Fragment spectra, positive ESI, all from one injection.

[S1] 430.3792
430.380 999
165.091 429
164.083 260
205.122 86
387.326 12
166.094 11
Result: Candidate ion formulas, none certain: C25H53NO2P+ (score 0.13, explains 95%). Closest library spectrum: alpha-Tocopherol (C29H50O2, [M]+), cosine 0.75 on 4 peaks; too weak to name it. RT = 19.6 min

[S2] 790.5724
184.061 999 C8H10NO4+
649.556 153 C44H73O3+
550.344 137
480.340 28
Result: Tentative composition C46H81NO7P+. RT = 18.9 min

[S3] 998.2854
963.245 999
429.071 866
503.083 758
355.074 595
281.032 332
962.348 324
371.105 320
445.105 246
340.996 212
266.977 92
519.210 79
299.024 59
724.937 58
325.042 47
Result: Reads as siloxane background ion. This scan alone may not settle the call. (p = 0.93). RT = 19.0 min

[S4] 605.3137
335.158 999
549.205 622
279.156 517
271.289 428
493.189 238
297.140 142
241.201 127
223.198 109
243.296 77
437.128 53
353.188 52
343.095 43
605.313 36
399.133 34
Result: Ion formula C33H51O6P2+; adduct and structure open. This scan alone may not settle the call. Some main peaks are unassigned, so the spectrum may be mixed. RT = 20.1 min

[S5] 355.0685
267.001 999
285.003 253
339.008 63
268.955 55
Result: Reads as siloxane background ion. This scan alone may not settle the call. (p = 0.93). RT = 20.3 min

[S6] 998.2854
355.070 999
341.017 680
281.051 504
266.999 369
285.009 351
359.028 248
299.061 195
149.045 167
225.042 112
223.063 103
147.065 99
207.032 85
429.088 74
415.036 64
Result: Low-mass fragments fit 149.045 C5H9O5+, 147.065 C6H11O4+. RT = 19.0 min

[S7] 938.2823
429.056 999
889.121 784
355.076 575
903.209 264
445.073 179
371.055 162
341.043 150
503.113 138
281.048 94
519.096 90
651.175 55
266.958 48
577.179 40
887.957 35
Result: Reads as siloxane background ion. This scan alone may not settle the call. (p = 0.93). RT = 20.2 min

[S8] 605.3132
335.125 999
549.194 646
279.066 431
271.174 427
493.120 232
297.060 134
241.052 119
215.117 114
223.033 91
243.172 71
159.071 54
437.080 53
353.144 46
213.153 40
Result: Ion formula C33H51O6P2+; adduct and structure open. This scan alone may not settle the call. RT = 20.2 min

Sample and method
Organism: Homo sapiens
Material: plasma
Extract: modified Folch chloroform/methanol
Method: LC-MS positive mode, Orbitrap Velos, CSH column
Dataset: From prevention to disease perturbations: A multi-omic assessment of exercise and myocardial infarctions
